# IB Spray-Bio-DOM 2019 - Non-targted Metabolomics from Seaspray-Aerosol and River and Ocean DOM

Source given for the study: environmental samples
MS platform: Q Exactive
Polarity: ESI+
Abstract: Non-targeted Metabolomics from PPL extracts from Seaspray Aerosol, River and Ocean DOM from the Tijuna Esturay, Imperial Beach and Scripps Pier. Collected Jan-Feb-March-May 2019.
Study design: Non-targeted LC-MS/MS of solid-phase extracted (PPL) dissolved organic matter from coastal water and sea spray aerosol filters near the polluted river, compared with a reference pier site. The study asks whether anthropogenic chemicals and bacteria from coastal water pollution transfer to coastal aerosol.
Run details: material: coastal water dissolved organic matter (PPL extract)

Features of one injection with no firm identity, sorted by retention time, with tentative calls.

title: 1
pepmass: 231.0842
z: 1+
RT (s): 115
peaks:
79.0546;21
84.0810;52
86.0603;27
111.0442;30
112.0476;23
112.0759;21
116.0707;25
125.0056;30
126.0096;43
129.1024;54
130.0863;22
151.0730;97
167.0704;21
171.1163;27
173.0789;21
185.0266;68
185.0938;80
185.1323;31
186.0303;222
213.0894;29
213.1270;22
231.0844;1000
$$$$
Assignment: Low-mass fragments fit 112.0759 C6H10NO+, 86.0603 C4H8NO+, 84.0810 C5H10N+, 79.0546 C6H7+. Commonly read as 84.0810 (lysine or pipecolate immonium), though other structures fit.

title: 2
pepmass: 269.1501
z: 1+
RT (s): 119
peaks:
81.0701;12
83.0494;27 [C5H7O+]
84.0811;12
87.0442;20 [C4H7O2+]
89.0599;126 [C4H9O2+]
95.0857;17 [C7H11+]
101.0599;310 [C5H9O2+]
107.0704;15 [C4H11O3+]
110.0715;19
117.0910;12
119.0707;11
123.0806;30 [C8H11O+]
133.0861;25 [C6H13O3+]
145.0862;46 [C7H13O3+]
151.0970;31 [C6H15O4+]
163.0971;47 [C7H15O4+]
169.0974;209 [C8H13N2O2+]
183.1140;11
205.0880;20
251.1055;25
251.1453;13
269.1500;1000 [C13H21N2O4+ (precursor)]
$$$$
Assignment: Best ion formula, uncertain: C13H21N2O4+. Estimated probability 0.82.

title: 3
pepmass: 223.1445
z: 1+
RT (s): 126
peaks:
81.0702;38 [C6H9+]
87.0443;21 [C4H7O2+]
88.0218;201
93.0700;20 [C7H9+]
95.0857;34 [C7H11+]
101.0599;29 [C5H9O2+]
107.0856;20 [C8H11+]
120.0810;314 [C8H10N+]
123.0807;37 [C8H11O+]
123.0919;74 [C7H11N2+]
137.1074;58 [C8H13N2+ (C4H6O2 lost)]
141.0912;19 [C8H13O2+ (C4H6N2 lost)]
145.1015;17 [C11H13+ (CH6N2O2 lost)]
163.1121;24 [C11H15O+ (CH4N2O lost)]
178.0865;17 [C10H12NO2+ (C2H7N lost)]
180.1025;17 [C10H14NO2+ (C2H5N lost)]
182.0763;33
205.0972;31
205.1229;22
205.1583;24
206.0308;100
223.1446;1000 [C12H19N2O2+ (precursor)]
$$$$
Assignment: Best ion formula, uncertain: C12H19N2O2+. Estimated probability 0.81.

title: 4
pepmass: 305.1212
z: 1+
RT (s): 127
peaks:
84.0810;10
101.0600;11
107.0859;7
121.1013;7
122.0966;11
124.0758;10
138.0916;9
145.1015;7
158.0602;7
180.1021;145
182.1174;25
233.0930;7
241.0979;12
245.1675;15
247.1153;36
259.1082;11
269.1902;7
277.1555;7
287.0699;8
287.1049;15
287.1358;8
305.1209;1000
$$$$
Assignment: The ion is C11H22NaO8+. A better scan would help confirm this.

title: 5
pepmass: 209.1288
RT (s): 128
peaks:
81.0702;27 [C6H9+]
84.9599;36
87.0443;36 [C4H7O2+]
89.0598;47
91.0543;30 [C7H7+]
93.0700;32 [C7H9+]
103.0755;68 [C5H11O2+]
107.0856;35 [C8H11+]
121.1012;42 [C9H13+ (C2H4N2O2 lost)]
123.0918;29 [C7H11N2+ (C4H6O2 lost)]
124.0507;119
135.1168;32 [C10H15+ (CH2N2O2 lost)]
146.0966;32 [C10H12N+ (CH5NO2 lost)]
149.0961;37 [C10H13O+ (CH4N2O lost)]
149.1076;59 [C9H13N2+ (C2H4O2 lost)]
163.1119;35
163.1236;29 [C10H15N2+ (CH2O2 lost)]
174.0915;27 [C11H12NO+ (H2O + NH3 lost)]
181.0727;57
191.0838;41
191.1189;181 [C11H15N2O+ (H2O lost)]
209.1284;1000 [C11H17N2O2+ (precursor)]
$$$$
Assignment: Best ion formula, uncertain: C11H17N2O2+. Estimated probability 0.84.

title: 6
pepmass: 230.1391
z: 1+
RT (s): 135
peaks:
98.0602;36
100.0759;51 [C5H10NO+]
107.0493;84 [C7H7O+]
116.0708;32
124.0396;97 [C6H6NO2+]
125.1075;202
126.0916;524 [C7H12NO+]
138.0917;63 [C8H12NO+ (C3H8O3 lost)]
143.1181;94
166.0858;53 [C9H12NO2+ (C2H8O2 lost)]
166.1229;390 [C10H16NO+ (CH2O2 + H2O lost)]
170.0812;28
184.0983;106
184.1335;968 [C10H18NO2+ (CH2O2 lost)]
185.0267;55
185.1287;573
194.1176;116 [C11H16NO2+ (2 H2O lost)]
198.1243;57
212.0911;67
212.1263;38
212.1637;45
230.1383;1000 [C11H20NO4+ (precursor)]
$$$$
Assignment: Ion C11H20NO4+, likely [M+H]+ of C11H19NO4; structure open. Estimated probability 0.84.

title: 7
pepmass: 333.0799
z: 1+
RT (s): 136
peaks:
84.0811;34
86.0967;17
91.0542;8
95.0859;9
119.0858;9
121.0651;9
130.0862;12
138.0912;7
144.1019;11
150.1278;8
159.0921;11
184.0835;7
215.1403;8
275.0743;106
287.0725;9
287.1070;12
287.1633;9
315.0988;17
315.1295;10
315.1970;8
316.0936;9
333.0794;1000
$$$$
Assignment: Low-mass fragments fit 130.0862 C6H12NO2+, 121.0651 C8H9O+, 119.0858 C9H11+, 95.0859 C7H11+, 91.0542 C7H7+, 86.0967 C5H12N+, 84.0811 C5H10N+. Commonly read as 86.0967 (leucine or isoleucine immonium), 84.0811 (lysine or pipecolate immonium), though other structures fit. Candidate ion formulas, none certain: C17H15ClFN2O2+ 0.18.

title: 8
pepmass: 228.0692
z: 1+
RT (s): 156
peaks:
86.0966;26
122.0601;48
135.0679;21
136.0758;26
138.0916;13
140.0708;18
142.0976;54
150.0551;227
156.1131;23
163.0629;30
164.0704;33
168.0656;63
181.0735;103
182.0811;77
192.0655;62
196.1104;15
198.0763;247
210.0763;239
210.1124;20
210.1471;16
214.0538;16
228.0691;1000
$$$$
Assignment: Low-mass fragments fit 168.0656 C8H10NO3+, 140.0708 C7H10NO2+, 138.0916 C8H12NO+, 136.0758 C8H10NO+, 122.0601 C7H8NO+, 86.0966 C5H12N+.

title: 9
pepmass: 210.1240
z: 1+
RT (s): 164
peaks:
87.0442;26
89.0599;87
90.0631;54
103.0755;125 [C5H11O2+]
104.0788;134
109.0649;36
117.0547;142
121.0650;40 [C8H9O+ (C2H7N3O lost)]
134.0891;28
137.0599;461 [C8H9O2+ (C2H7N3 lost)]
147.0807;22
149.0960;21
164.0707;42 [C9H10NO2+ (CH6N2 lost)]
164.1071;288
165.0661;1000 [C8H9N2O2+ (C2H7N lost)]
178.0861;23
182.0808;21
192.0642;30
192.1016;73
192.1145;42
192.1369;23
193.0858;120
$$$$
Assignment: Ion C10H16N3O2+, likely [M+H]+ of C10H15N3O2; structure open. Estimated probability 0.82.

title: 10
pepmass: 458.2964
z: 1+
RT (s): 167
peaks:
85.0287;33 [C4H5O2+]
89.0598;66 [C4H9O2+]
96.0809;38 [C6H10N+]
103.0390;53 [C4H7O3+]
111.0442;77 [C6H7O2+]
114.0916;103 [C6H12NO+]
132.1024;32 [C6H14NO2+]
143.0342;97 [C6H7O4+]
158.1179;45 [C8H16NO2+]
160.1330;29 [C8H18NO2+]
169.0497;145 [C8H9O4+]
172.1337;48 [C9H18NO2+]
202.1443;63 [C10H20NO3+]
220.1539;46 [C10H22NO4+]
246.1700;50 [C12H24NO4+]
264.1809;353 [C12H26NO5+]
290.1972;49
308.2074;204 [C14H30NO6+]
321.0832;26
352.2333;230 [C16H34NO7+]
396.2603;157 [C18H38NO8+ (C2H6O2 lost)]
458.2966;1000 [C20H44NO10+ (precursor)]
$$$$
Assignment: Ion C20H44NO10+, likely [M+H]+ of C20H43NO10; structure open. Estimated probability 0.74.
Candidates for C20H43NO10 [M+H]+, with the chance of each: OCCOCCOCCOCCN(CCOCCOCCO)CCOCCOCCO (in silico) 0.15 | OCCOCCOCCOCCN(CCOCCO)CCOCCOCCOCCO (in silico) 0.03 | something else 0.82

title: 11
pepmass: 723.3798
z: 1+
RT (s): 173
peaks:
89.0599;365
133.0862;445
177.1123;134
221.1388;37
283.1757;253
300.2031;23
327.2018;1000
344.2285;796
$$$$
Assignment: Low-mass fragments fit 133.0862 C6H13O3+, 89.0599 C4H9O2+. Commonly read as 133.0862 (polyethylene glycol unit), 89.0599 (polyethylene glycol unit), though other structures fit.

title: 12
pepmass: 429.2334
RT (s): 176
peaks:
79.0546;46 [C6H7+]
81.0338;472 [C5H5O+]
81.0702;88 [C6H9+]
83.0495;207 [C5H7O+]
87.0443;267 [C4H7O2+]
89.0599;304 [C4H9O2+]
95.0493;296 [C6H7O+]
99.0443;310 [C5H7O2+]
109.0651;117 [C7H9O+]
111.0442;898 [C6H7O2+]
113.0599;429 [C6H9O2+]
127.0756;54 [C7H11O2+]
129.0548;51 [C6H9O3+]
133.0862;55 [C6H13O3+]
137.0600;236 [C8H9O2+]
155.0705;1000 [C8H11O3+]
157.0863;58 [C8H13O3+]
199.0968;624 [C10H15O4+]
243.1236;54
277.0968;57
349.1838;510
385.1040;49
$$$$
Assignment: Ion C18H37O11+, likely [M+H]+ of C18H36O11; structure open. Estimated probability 0.80.

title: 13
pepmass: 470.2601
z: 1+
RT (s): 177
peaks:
87.0442;101 [C4H7O2+]
89.0599;46 [C4H9O2+]
103.0391;87 [C4H7O3+]
112.0759;104 [C6H10NO+]
114.0917;84 [C6H12NO+]
120.0446;39 [C7H6NO+]
132.1021;111 [C6H14NO2+]
156.1022;21 [C8H14NO2+]
176.0567;60
176.1288;29 [C8H18NO3+]
218.1391;259 [C10H20NO4+]
220.1550;48 [C10H22NO4+]
234.1342;62 [C10H20NO5+]
262.1656;75 [C12H24NO5+]
295.0942;288
306.1915;196 [C14H28NO6+]
313.1051;60
320.1707;236 [C14H26NO7+]
341.0994;59
364.1969;22 [C16H30NO8+]
408.2250;59
470.2609;1000 [C20H40NO11+ (precursor)]
$$$$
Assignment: Best ion formula, uncertain: C20H40NO11+. Another ion of the same compound would help confirm this. Estimated probability 0.79.

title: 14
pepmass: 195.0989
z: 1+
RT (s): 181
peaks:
89.0598;65 [C4H9O2+]
93.0700;21
98.0714;42
107.0856;21
111.0443;21
121.0650;21
125.0599;47 [C7H9O2+ (C2H7NaO lost)]
135.0809;21
136.0620;22
138.0667;73
138.0779;24
149.0601;26
149.0965;26
153.0548;99
165.0886;1000 [C8H14NaO2+ (CH2O lost)]
177.0540;41
177.1026;21
178.1227;39
$$$$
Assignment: Best ion formula, uncertain: C9H16NaO3+. This spectrum alone may not be enough to confirm it. Estimated probability 0.59.

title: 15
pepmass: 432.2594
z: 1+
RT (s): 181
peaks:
89.0598;39
91.0544;402 [C7H7+]
119.0857;677 [C9H11+]
133.0862;22
136.1123;1000
$$$$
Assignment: Best ion formula, uncertain: C21H38NO8+. This spectrum alone may not be enough to confirm it. Estimated probability 0.57.

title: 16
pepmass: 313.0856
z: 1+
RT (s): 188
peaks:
84.0810;271 [C5H10N+]
103.0391;31
108.0445;37
130.0500;61 [C5H8NO3+ from *CC(NC(C)=O)C(=O)O]
140.0166;270 [C6H6NOS+]
162.0222;52 [C5H8NO3S+ from *SCC(NC(C)=O)C(=O)O]
166.0324;390 [C8H8NOS+]
182.0273;234 [C8H8NO2S+ from *Sc1cc(NC(C)=O)ccc1O]
184.0431;46 [C8H10NO2S+ from *Sc1cc(NC(C)=O)ccc1O]
194.0271;58 [C9H8NO2S+]
204.1022;97 [C12H14NO2+]
208.0430;1000 [C10H10NO2S+]
222.1127;62 [C12H16NO3+ (CHNO2S lost)]
225.0696;89 [C10H13N2O2S+ (C3H4O3 lost)]
249.1246;114 [C13H17N2O3+ (O2S lost)]
253.0644;50 [C11H13N2O3S+ (C2H4O2 lost)]
254.0490;41 [C11H12NO4S+ (C2H5NO lost)]
267.1347;207
271.0752;171 [C11H15N2O4S+ (C2H2O lost)]
295.0744;50 [C13H15N2O4S+ (H2O lost)]
295.1676;24
313.0871;48 [C13H17N2O5S+ (precursor)]
$$$$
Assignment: [M+H]+ of C13H16N2O5S, probably Acetaminophen mercapturate, CC(=O)Nc1ccc(O)c(SCC(NC(C)=O)C(=O)O)c1. Class: Carboxylic acids and derivatives. Estimated probability 0.73.
Candidates for C13H16N2O5S [M+H]+, with the chance of each: Acetaminophen mercapturate, CC(=O)Nc1ccc(O)c(SCC(NC(C)=O)C(=O)O)c1 0.73 | something else 0.27

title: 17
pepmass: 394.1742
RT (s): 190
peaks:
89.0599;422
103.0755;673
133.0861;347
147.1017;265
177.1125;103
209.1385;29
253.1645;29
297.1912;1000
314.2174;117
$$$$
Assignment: Mass differences fit SO3 to 314.2174. Low-mass fragments fit 147.1017 C7H15O3+, 133.0861 C6H13O3+, 103.0755 C5H11O2+, 89.0599 C4H9O2+. Commonly read as 133.0861 (polyethylene glycol unit), 89.0599 (polyethylene glycol unit), though other structures fit.

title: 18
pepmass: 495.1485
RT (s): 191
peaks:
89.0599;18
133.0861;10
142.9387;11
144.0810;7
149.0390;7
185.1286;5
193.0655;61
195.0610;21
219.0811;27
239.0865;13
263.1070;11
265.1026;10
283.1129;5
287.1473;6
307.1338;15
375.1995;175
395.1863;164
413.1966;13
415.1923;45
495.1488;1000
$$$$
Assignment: Mass differences fit SO3 to 415.1923. Low-mass fragments fit 133.0861 C6H13O3+, 89.0599 C4H9O2+.

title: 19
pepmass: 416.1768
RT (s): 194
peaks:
87.0443;114 [C4H7O2+]
89.0598;162 [C4H9O2+]
99.0442;79 [C5H7O2+]
101.0599;46 [C5H9O2+]
103.0391;1000 [C4H7O3+]
103.0755;73 [C5H11O2+]
107.0705;33
117.0548;33
119.0704;48 [C5H11O3+]
131.0704;76 [C6H11O3+]
133.0861;95 [C6H13O3+]
147.0654;115 [C6H11O4+]
159.0654;47 [C7H11O4+]
165.0761;32
177.0764;44 [C7H13O5+]
177.1122;43 [C8H17O4+]
203.0917;58 [C9H15O5+]
221.1028;37
233.1022;66 [C10H17O6+]
279.1086;36
353.1453;40 [C14H25O10+ (CH5NO2 lost)]
371.2300;54
$$$$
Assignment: Best ion formula, uncertain: C15H30NO12+. Estimated probability 0.64.

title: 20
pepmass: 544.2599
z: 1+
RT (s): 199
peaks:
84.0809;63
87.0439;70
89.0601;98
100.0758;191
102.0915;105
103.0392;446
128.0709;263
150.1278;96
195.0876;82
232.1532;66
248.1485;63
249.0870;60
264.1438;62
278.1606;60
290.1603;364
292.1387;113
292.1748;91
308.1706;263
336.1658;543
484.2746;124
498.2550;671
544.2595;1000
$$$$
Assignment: Mass differences fit CH2O2 to 498.2550. Low-mass fragments fit 150.1278 C10H16N+, 128.0709 C6H10NO2+, 103.0392 C4H7O3+, 102.0915 C5H12NO+, 100.0758 C5H10NO+, 89.0601 C4H9O2+, 87.0439 C4H7O2+, 84.0809 C5H10N+.

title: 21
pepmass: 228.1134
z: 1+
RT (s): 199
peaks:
83.0606;334 [C4H7N2+]
94.0653;66 [C6H8N+]
104.0496;333 [C7H6N+]
132.0807;39 [C9H10N+ (C4H4N2O lost)]
145.0768;63 [C9H9N2+ (C4H5NO lost)]
159.0919;194 [C10H11N2+ (C3H3NO lost)]
168.1018;68
171.0916;40 [C11H11N2+ (C2H3NO lost)]
172.0634;67 [C10H8N2O+•]
173.0715;62 [C10H9N2O+ (C3H5N lost)]
182.1169;73
183.0907;54
185.0711;52 [C11H9N2O+ (C2H5N lost)]
187.0866;46 [C11H11N2O+ (C2H3N lost)]
200.1181;47 [C12H14N3+ (CO lost)]
210.0474;42
210.0756;40
210.1125;264
211.0855;43
213.0899;75 [C12H11N3O+•]
226.0981;49
228.1146;1000 [C13H14N3O+ (precursor)]
$$$$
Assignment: The ion is C13H14N3O+. Estimated probability 1.00.
Candidates for C13H15N3O2 [M+H-H2O]+, with the chance of each: 4-Acetamidoantipyrine, CC(=O)Nc1c(C)n(C)n(-c2ccccc2)c1=O 0.30 | something else 0.70

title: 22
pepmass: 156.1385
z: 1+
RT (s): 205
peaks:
83.0858;13 [C6H11+ (C3H7NO lost)]
84.0810;11 [C5H10N+ (C4H8O lost)]
93.0700;11 [C7H9+ (C2H9NO lost)]
95.0857;39 [C7H11+ (C2H7NO lost)]
96.0445;37
97.0650;35 [C6H9O+ (C3H9N lost)]
98.0602;13 [C5H8NO+ (C4H10 lost)]
99.0806;146 [C6H11O+ (C3H7N lost)]
110.0604;60
110.0719;27
110.0966;22 [C7H12N+ (C2H6O lost)]
111.0806;24 [C7H11O+ (C2H7N lost)]
112.0758;21 [C6H10NO+ (C3H8 lost)]
113.0963;15 [C7H13O+ (C2H5N lost)]
114.0553;28
115.0756;41
126.0913;19 [C7H12NO+ (C2H6 lost)]
128.1071;52 [C7H14NO+ (C2H4 lost)]
138.0551;41
138.0913;48
139.0753;15
156.1386;1000 [C9H18NO+ (precursor)]
$$$$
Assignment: Ion C9H18NO+, likely [M+H]+ of C9H17NO; structure open. Estimated probability 0.80.
Candidates for C9H17NO [M+H]+, with the chance of each: N-cyclopropylhexanamide, CCCCCC(=O)NC1CC1 0.19 | something else 0.81
